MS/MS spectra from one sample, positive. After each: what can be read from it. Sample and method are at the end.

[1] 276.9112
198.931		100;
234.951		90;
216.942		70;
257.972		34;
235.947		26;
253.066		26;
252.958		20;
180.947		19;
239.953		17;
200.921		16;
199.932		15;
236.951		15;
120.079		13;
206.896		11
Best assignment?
Reads as inorganic or metal-containing ion. Estimated probability 0.80. Retention time: 17.5 min.

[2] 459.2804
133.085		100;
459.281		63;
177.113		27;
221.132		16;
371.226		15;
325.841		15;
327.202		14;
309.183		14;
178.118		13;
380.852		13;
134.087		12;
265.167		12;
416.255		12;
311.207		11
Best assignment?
Likely decaethylene glycol, OCCOCCOCCOCCOCCOCCOCCOCCOCCOCCO (C20H42O11, [M+H]+). Estimated probability 0.79. Retention time: 17.6 min.
Peaks:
- 133.085 C6H13O3+ (piece *CCOCCOCCO)
- 177.113 C8H17O4+ (piece *CCOCCOCCOCCO)
- 221.132 C17H17+
- 265.167 C12H25O6+ (piece *CCOCCOCCOCCOCCOCCO)
- 311.207 C14H31O7+ (piece *CCOCCOCCOCCOCCOCCOCCO)
- 327.202 C14H31O8+ (piece *OCCOCCOCCOCCOCCOCCOCCO)
- 371.226 C16H35O9+ (piece *OCCOCCOCCOCCOCCOCCOCCOCCO)
- 459.281 precursor
Chance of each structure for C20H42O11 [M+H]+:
- decaethylene glycol, OCCOCCOCCOCCOCCOCCOCCOCCOCCOCCO 0.79
- other 0.21

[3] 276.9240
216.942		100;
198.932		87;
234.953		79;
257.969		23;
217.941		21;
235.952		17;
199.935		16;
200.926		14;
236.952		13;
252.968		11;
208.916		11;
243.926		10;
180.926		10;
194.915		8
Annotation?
Reads as inorganic or metal-containing ion. Estimated probability 0.80. Retention time: 20.3 min.

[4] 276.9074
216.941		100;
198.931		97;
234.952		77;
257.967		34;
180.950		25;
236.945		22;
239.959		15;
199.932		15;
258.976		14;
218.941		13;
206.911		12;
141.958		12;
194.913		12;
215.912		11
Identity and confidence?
Reads as inorganic or metal-containing ion. Estimated probability 0.80. Retention time: 20.5 min.

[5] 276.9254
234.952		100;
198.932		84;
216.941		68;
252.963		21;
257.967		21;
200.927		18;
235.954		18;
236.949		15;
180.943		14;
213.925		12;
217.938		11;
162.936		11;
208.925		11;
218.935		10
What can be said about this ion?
Reads as inorganic or metal-containing ion. Estimated probability 0.80. Retention time: 21.6 min.

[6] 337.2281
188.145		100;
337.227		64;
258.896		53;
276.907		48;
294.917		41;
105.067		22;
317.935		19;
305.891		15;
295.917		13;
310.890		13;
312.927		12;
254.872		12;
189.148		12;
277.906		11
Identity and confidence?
Tentative composition C22H29N2O+. Much of the strong signal is not assigned to this ion. Retention time: 22.6 min.

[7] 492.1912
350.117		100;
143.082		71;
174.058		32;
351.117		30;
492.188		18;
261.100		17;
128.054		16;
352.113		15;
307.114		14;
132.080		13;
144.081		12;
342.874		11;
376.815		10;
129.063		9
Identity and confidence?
Likely CCN1CCN(C(=O)NC(C(=O)NCC2NC(C(=O)O)C(C)(C)S2)c2ccccc2)C(=O)C1=O (C22H29N5O6S, [M+H]+). Estimated probability 0.74. Retention time: 22.7 min.
Peaks:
- 128.054 C6H10NS+
- 132.080 C9H10N+
- 143.082 C6H11N2O2+ (piece *N1CCN(CC)C(=O)C1=O)
- 144.081 C10H10N+
- 174.058 C7H12NO2S+ (piece *CC1NC(C(=O)O)C(C)(C)S1)
- 352.113 C19H18N3O2S+
- 492.188 precursor
Chance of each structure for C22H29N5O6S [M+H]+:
- CCN1CCN(C(=O)NC(C(=O)NCC2NC(C(=O)O)C(C)(C)S2)c2ccccc2)C(=O)C1=O 0.74
- other 0.26

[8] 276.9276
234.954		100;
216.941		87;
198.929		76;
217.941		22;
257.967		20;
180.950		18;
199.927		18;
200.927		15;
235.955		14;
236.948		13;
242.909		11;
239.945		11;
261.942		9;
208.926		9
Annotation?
Reads as inorganic or metal-containing ion. Estimated probability 0.80. Retention time: 24.1 min.

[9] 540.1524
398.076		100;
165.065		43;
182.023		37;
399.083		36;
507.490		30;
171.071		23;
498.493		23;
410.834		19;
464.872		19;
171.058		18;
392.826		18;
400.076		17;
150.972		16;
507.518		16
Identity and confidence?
Tentatively piperacillin, CCN1CCN(C(=O)NC(C(=O)NC2C(=O)N3C2SC(C)(C)C3C(=O)O)c2ccccc2)C(=O)C1=O or a related isomer (C23H27N5O7S, [M+Na]+). Estimated probability 0.61. Retention time: 27.1 min.
Chance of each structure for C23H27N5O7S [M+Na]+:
- piperacillin, CCN1CCN(C(=O)NC(C(=O)NC2C(=O)N3C2SC(C)(C)C3C(=O)O)c2ccccc2)C(=O)C1=O 0.61
- other 0.39

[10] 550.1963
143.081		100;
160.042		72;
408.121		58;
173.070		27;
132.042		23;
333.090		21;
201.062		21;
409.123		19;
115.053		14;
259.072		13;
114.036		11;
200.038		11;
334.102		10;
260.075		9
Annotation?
Tentatively CCN1CCN(C(=O)NC(C(=O)NC(C(=O)OC)C2NC(C(=O)O)C(C)(C)S2)c2ccccc2)C(=O)C1=O or a related isomer (C24H31N5O8S, [M+H]+). Estimated probability 0.60. Retention time: 27.6 min.
Peaks:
- 114.036 C5H8NS+
- 115.053 C9H7+
- 132.042 C3H6N3O3+
- 143.081 C6H11N2O2+
- 160.042 C6H10NO2S+
- 173.070 C10H9N2O+
- 200.038 C8H10NO3S+
Chance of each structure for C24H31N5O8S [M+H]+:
- CCN1CCN(C(=O)NC(C(=O)NC(C(=O)OC)C2NC(C(=O)O)C(C)(C)S2)c2ccccc2)C(=O)C1=O 0.60
- other 0.40

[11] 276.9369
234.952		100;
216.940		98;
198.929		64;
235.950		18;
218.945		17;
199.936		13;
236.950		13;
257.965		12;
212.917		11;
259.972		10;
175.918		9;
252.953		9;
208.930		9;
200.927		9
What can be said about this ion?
Reads as inorganic or metal-containing ion. Estimated probability 0.80. Retention time: 27.9 min.

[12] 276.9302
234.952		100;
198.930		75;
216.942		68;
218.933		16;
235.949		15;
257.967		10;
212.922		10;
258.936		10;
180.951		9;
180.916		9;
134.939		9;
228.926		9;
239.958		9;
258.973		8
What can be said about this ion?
Reads as inorganic or metal-containing ion. Estimated probability 0.80. Retention time: 28.9 min.

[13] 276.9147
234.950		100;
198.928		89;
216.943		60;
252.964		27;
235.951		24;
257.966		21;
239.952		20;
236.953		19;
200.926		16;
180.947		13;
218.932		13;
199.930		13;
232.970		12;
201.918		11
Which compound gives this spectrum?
Reads as inorganic or metal-containing ion. Estimated probability 0.80. Retention time: 29.0 min.

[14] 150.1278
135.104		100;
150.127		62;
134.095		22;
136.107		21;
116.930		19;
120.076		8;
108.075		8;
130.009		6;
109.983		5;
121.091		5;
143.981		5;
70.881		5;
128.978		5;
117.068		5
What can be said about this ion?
Tentative composition C10H16N+. This scan alone may not settle the call. Estimated probability 0.85. Retention time: 29.0 min.
Peaks:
- 134.095 C9H12N+ (loss of CH4)
- 150.127 precursor

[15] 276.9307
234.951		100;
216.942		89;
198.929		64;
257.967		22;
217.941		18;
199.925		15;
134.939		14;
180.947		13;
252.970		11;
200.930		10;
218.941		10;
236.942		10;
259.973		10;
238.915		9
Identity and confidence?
Reads as inorganic or metal-containing ion. Estimated probability 0.80. Retention time: 29.5 min.

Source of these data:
Sample origin: Homo sapiens
Instrument: maXis
Study design: Metabolomics of human cystic fibrosis lung tissue samples analysed by mass spectrometry.
Method: maXis instrument
Clinical group: cystic fibrosis
Material: lung tissue
Project: CysticFibrosis LungTissue
Tags: Cysticn Fibrosis, lung
